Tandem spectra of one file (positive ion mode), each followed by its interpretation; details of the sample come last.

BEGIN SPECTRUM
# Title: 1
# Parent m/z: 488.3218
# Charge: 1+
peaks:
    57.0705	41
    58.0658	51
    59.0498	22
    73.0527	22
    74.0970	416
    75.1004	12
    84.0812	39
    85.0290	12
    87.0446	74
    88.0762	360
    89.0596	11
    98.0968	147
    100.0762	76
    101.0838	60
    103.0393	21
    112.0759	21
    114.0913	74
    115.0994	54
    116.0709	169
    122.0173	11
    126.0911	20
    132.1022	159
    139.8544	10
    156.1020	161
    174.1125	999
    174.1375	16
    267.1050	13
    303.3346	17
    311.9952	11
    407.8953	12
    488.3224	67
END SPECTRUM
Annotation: Best ion formula, uncertain: C25H46NO8+. Confidence 0.78. It comes off at 255 s.

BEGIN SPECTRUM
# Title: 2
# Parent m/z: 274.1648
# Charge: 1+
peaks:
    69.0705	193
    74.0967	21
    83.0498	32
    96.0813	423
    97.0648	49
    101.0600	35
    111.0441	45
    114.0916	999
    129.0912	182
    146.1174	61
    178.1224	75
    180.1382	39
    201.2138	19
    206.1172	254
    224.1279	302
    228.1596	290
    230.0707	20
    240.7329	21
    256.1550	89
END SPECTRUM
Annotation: Neutral losses: CH2O2 to 228.1596. Peaks explained: 114.0916 C6H12NO+, 96.0813 C6H10N+. Tentatively 6-[(6-methoxy-6-oxohexyl)amino]-6-oxohexanoic acid, COC(=O)CCCCCNC(=O)CCCCC(=O)O (C13H23NO5, [M+H]+). Confidence 0.67. It comes off at 252 s.
Chance of each structure for C13H23NO5 [M+H]+: 6-[(6-methoxy-6-oxohexyl)amino]-6-oxohexanoic acid, COC(=O)CCCCCNC(=O)CCCCC(=O)O: 67% | not listed: 33%

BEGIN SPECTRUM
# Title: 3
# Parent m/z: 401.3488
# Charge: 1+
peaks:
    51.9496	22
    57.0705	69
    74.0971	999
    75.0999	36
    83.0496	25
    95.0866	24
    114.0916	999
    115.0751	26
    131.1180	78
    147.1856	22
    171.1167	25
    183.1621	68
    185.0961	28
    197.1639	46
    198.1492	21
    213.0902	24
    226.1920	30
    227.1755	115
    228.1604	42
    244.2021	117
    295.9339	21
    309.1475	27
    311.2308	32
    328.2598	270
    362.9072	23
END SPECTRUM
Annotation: Small ions: 131.1180 C6H15N2O+, 114.0916 C6H12NO+. No formula scored well. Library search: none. It comes off at 249 s.

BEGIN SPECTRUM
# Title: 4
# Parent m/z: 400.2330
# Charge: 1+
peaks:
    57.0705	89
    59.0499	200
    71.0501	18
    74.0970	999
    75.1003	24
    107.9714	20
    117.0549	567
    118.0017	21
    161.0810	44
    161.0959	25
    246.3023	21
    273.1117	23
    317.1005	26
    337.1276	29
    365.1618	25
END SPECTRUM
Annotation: Main product ions: 161.0810 C7H13O4+, 117.0549 C5H9O3+, 59.0499 C3H7O+, 57.0705 C4H9+. Best ion formula, uncertain: C20H34NO7+. Confidence 0.51. It comes off at 255 s.

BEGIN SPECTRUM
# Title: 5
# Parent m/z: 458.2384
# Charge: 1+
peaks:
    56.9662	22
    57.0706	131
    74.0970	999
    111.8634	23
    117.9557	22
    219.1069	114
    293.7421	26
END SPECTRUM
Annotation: Best ion formula, uncertain: C22H36NO9+. This ion alone may not settle the call. Confidence 0.81. It comes off at 266 s.

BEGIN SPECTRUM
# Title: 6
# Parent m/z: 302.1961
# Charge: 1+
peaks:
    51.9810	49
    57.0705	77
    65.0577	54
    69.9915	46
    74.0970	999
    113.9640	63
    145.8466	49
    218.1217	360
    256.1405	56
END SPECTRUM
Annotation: Best ion formula, uncertain: C15H28NO5+. This scan alone may not settle the call. Confidence 0.77. It comes off at 264 s.

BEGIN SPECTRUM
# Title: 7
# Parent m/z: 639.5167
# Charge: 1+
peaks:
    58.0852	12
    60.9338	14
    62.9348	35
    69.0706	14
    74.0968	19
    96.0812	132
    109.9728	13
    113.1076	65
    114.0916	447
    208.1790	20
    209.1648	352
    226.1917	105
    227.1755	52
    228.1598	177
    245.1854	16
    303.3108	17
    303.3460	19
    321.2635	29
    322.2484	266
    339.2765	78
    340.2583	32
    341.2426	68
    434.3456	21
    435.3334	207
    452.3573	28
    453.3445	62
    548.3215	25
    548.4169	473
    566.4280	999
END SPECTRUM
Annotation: Small ions: 114.0916 C6H12NO+, 113.1076 C6H13N2+, 96.0812 C6H10N+. No formula scored well. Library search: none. It comes off at 259 s.

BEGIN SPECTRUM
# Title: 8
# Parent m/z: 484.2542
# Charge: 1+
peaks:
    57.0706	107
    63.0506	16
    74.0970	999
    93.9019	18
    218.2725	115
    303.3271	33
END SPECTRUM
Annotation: Small ions: 74.0970 C4H12N+. Candidate ion formulas, none certain: C24H38NO9+ 0.32. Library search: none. It comes off at 253 s.

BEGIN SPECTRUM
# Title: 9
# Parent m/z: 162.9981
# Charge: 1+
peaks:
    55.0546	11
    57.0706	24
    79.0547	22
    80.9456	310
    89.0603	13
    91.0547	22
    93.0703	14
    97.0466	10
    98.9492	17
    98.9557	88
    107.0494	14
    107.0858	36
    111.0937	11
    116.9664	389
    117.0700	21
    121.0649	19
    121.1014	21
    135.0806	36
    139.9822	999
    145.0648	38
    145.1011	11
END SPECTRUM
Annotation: Reads as inorganic or metal-containing ion. Confidence 0.80. It comes off at 262 s.

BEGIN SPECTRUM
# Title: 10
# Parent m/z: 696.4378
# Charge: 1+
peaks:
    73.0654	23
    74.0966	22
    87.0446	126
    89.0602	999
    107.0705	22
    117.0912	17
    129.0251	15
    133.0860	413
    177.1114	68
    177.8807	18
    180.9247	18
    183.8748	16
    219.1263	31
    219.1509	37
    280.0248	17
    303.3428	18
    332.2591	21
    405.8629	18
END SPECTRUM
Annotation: Fragment formulas: 133.0860 C6H13O3+, 89.0602 C4H9O2+. Likely HO-PEG15-OH, OCCOCCOCCOCCOCCOCCOCCOCCOCCOCCOCCOCCOCCOCCOCCO (C30H62O16, [M+NH4]+). Confidence 0.88. It comes off at 252 s.
Chance of each structure for C30H62O16 [M+NH4]+: HO-PEG15-OH, OCCOCCOCCOCCOCCOCCOCCOCCOCCOCCOCCOCCOCCOCCOCCO: 88% | not listed: 12%

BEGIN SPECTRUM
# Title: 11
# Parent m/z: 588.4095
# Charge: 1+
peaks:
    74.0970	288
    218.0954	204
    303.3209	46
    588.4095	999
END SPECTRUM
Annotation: Tentatively O=C1CCCCCNC(=O)CCCCCNC(=O)CCCCCNC(=O)CCCCCNC(=O)CCCCCN1 (C30H55N5O5, [M+Na]+). This ion alone may not settle the call. Confidence 0.53. It comes off at 260 s.

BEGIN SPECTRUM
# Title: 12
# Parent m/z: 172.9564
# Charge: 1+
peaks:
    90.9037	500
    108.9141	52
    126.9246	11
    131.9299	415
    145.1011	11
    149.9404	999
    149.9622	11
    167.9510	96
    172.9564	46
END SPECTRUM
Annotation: Reads as inorganic or metal-containing ion. Confidence 0.80. It comes off at 251 s.

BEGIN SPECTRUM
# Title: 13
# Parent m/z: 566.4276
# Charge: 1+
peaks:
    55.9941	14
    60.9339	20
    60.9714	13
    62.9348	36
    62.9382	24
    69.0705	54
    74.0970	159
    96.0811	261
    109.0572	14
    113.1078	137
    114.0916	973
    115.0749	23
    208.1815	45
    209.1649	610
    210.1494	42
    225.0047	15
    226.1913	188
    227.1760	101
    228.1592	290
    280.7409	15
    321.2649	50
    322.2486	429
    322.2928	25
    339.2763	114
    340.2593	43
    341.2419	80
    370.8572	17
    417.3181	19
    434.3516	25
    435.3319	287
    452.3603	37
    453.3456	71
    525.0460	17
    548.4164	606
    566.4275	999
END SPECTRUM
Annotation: Assigned ions: 548.4164 C30H54N5O4+, 209.1649 C12H21N2O+, 114.0916 C6H12NO+. Tentatively O=C1CCCCCNC(=O)CCCCCNC(=O)CCCCCNC(=O)CCCCCNC(=O)CCCCCN1 (C30H55N5O5, [M+H]+). Confidence 0.58. It comes off at 259 s.
Chance of each structure for C30H55N5O5 [M+H]+: O=C1CCCCCNC(=O)CCCCCNC(=O)CCCCCNC(=O)CCCCCNC(=O)CCCCCN1: 58% | not listed: 42%

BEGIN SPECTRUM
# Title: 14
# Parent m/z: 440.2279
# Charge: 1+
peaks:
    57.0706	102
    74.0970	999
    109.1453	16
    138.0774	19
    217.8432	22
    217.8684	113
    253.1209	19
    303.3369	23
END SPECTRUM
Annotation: Main product ions: 74.0970 C4H12N+, 57.0706 C4H9+. C22H34NO8+; most likely C22H33NO8 as [M+H]+. No structure assigned. Confidence 0.74. It comes off at 264 s.
Chance of each structure for C22H30O8 [M+NH4]+: Valtrate, CC(=O)OCC1=COC(OC(=O)CC(C)C)C2C1=CC(OC(=O)CC(C)C)C21CO1: 13% | not listed: 87%

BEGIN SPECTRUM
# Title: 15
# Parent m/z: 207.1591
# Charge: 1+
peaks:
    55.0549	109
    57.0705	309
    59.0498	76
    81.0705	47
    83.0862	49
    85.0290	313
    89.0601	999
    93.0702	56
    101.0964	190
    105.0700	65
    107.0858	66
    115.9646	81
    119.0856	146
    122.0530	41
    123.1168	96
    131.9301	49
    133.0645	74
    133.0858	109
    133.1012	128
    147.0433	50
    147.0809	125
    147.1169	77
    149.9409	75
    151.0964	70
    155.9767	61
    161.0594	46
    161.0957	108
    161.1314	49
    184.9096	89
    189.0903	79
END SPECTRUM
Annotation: Fragments: 101.0964 C6H13O+, 89.0601 C4H9O2+, 85.0290 C4H5O2+, 57.0705 C4H9+. Likely Triethylene glycol monobutyl ether, CCCCOCCOCCOCCO or a close isomer (C10H22O4, [M+H]+). Confidence 0.72. It comes off at 265 s.
Chance of each structure for C10H22O4 [M+H]+: Triethylene glycol monobutyl ether, CCCCOCCOCCOCCO: 48% | not listed: 52%

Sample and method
Source given for the study: environmental samples
Mass spectrometer: Q Exactive
Material: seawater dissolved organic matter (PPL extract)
Method: LC-MS/MS positive mode, Q Exactive
Setting: shipboard incubation experiment
Title: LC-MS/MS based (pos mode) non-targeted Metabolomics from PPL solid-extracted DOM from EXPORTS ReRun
Keywords: dom, EXPORTS, Marine Metabolomics
MassIVE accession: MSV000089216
